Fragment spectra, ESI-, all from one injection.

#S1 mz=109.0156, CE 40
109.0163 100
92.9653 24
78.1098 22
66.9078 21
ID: Best ion formula, uncertain: C3HN4O-. A better scan would help confirm this. Elutes at 9.8 min.

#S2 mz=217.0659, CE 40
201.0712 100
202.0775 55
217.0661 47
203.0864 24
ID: Best ion formula, uncertain: C16H9O-. Elutes at 9.8 min.

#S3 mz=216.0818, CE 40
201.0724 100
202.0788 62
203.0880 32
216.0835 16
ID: Best ion formula, uncertain: C16H10N-. A better scan would help confirm this. Elutes at 9.9 min.

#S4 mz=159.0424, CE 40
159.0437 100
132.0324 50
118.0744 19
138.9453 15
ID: C6H3N6-; most likely C6H4N6 as [M-H]-. No structure assigned. Elutes at 9.9 min.
Possible structures for C6H4N6 [M-H]- (probability): 0.40 4-amino-2H-pyrazolo[3,4-d]pyrimidine-3-carbonitrile, N#Cc1[nH]nc2ncnc(N)c12; 0.03 4-aminopyrazolo[5,1-c][1,2,4]triazine-3-carbonitrile, N#Cc1nnc2ccnn2c1N; 0.57 none of these

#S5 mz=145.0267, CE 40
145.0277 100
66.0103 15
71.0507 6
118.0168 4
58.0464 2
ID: C5HN6-; most likely C5H2N6 as [M-H]-. No structure assigned. Elutes at 9.9 min.

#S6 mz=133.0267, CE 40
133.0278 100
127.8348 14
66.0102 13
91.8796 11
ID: Ion formula C4HN6-; adduct and structure open. Possibly formed in the source. Elutes at 9.9 min.

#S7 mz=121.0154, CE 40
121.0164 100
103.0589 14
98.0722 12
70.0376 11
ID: Best ion formula, uncertain: C4HN4O-. A better scan would help confirm this. Elutes at 9.9 min.

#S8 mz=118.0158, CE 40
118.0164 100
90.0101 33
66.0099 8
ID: C4N5-; most likely C4HN5 as [M-H]-. No structure assigned. Elutes at 9.9 min.

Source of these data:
Instrument: Thermo Orbitrap Exploris 120
Preparation in this study: Cells extracted with cold 80% methanol, sonicated, dried under nitrogen and reconstituted. HILIC ( Atlantis Premier BEH Z-HILIC) on Orbitrap Exploris 120, negative ESI, m/z 70-1050, MS2 HCD.
Run type: pooled QC
Run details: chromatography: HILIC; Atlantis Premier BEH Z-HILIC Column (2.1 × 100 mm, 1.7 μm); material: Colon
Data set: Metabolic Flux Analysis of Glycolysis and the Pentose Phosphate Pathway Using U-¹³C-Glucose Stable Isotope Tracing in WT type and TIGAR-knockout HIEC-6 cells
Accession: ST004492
